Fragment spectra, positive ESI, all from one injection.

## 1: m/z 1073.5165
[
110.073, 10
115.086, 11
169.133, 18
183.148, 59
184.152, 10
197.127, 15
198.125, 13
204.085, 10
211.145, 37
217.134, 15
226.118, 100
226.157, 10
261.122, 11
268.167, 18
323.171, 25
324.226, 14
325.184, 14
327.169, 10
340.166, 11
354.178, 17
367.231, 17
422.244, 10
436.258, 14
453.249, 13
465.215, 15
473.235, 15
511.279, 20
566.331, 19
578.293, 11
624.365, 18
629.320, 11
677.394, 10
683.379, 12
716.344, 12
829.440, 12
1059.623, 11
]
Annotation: Low-mass fragments fit 115.086 C5H11N2O+. No confident formula. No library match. RT 298 s.

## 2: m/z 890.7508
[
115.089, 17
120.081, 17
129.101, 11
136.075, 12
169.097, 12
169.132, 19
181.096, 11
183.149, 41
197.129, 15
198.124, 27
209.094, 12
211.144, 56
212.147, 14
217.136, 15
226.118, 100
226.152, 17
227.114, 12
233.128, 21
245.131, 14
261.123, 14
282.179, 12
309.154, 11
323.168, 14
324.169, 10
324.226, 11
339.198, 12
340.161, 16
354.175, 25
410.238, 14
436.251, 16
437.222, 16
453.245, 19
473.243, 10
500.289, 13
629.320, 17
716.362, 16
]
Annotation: Low-mass fragments fit 120.081 C8H10N+. No confident formula. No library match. RT 298 s.

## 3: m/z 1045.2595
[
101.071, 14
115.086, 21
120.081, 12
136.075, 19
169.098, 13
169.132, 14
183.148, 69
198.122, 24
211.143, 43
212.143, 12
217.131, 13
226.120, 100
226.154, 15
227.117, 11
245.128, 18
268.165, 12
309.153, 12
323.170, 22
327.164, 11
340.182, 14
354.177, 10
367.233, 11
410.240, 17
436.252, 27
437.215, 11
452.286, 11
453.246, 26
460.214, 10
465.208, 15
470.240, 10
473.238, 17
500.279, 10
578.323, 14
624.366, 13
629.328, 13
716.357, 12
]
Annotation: Low-mass fragments fit 120.081 C8H10N+, 115.086 C5H11N2O+, 101.071 C4H9N2O+. No confident formula. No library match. RT 301 s.

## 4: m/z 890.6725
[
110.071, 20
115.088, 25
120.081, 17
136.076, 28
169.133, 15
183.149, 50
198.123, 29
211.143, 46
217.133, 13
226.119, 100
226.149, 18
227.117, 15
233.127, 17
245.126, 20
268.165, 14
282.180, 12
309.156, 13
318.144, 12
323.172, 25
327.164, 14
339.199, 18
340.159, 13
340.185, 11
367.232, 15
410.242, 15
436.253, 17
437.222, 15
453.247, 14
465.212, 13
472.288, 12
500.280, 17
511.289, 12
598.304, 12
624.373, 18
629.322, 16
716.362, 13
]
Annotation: Low-mass fragments fit 136.076 C8H10NO+, 120.081 C8H10N+, 110.071 C5H8N3+. No confident formula. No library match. RT 301 s.

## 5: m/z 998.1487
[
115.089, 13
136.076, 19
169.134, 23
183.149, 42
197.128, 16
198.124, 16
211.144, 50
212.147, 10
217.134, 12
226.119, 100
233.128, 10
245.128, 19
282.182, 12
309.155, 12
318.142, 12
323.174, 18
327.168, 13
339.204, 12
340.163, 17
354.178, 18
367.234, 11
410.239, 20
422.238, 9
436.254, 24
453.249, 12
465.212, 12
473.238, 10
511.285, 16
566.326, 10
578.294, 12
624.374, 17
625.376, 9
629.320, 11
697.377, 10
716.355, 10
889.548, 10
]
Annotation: Low-mass fragments fit 169.134 C9H17N2O+, 136.076 C8H10NO+. No confident formula. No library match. RT 302 s.

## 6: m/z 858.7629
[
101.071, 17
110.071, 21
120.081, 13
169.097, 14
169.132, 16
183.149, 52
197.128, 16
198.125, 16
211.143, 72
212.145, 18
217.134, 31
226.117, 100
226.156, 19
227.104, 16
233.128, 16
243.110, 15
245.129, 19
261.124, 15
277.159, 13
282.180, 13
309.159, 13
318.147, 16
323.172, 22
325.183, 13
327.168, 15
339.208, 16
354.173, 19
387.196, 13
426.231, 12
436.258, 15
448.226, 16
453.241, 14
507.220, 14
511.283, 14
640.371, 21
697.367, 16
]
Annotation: Low-mass fragments fit 120.081 C8H10N+, 110.071 C5H8N3+, 101.071 C4H9N2O+. No confident formula. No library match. RT 303 s.

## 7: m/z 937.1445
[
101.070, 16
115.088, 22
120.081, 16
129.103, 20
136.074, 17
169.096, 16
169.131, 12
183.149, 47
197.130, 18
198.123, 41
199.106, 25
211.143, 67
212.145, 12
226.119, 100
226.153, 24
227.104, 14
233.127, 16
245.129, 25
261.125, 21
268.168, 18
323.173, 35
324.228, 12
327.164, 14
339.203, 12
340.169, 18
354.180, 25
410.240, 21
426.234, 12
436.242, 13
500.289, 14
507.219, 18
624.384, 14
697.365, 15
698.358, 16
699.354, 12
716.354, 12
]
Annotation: Low-mass fragments fit 129.103 C6H13N2O+, 120.081 C8H10N+, 101.070 C4H9N2O+. No confident formula. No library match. RT 303 s.

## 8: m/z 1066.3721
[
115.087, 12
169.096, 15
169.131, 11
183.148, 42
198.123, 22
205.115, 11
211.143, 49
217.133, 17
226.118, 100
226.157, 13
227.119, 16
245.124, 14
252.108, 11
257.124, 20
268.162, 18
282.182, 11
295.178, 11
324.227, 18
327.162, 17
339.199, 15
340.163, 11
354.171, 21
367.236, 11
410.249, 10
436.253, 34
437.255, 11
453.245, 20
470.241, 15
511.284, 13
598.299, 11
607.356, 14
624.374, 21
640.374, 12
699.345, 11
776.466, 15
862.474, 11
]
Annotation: Low-mass fragments fit 115.087 C5H11N2O+. No confident formula. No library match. RT 304 s.

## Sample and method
Organism or sample type: Homo sapiens
Mass spectrometer: maXis
Method: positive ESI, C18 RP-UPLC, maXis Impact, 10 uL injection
Extract: methanol-water (4:1)
Material: breast milk
Clinical group: healthy
Keywords: breast milk, GNPS, SEED CMI
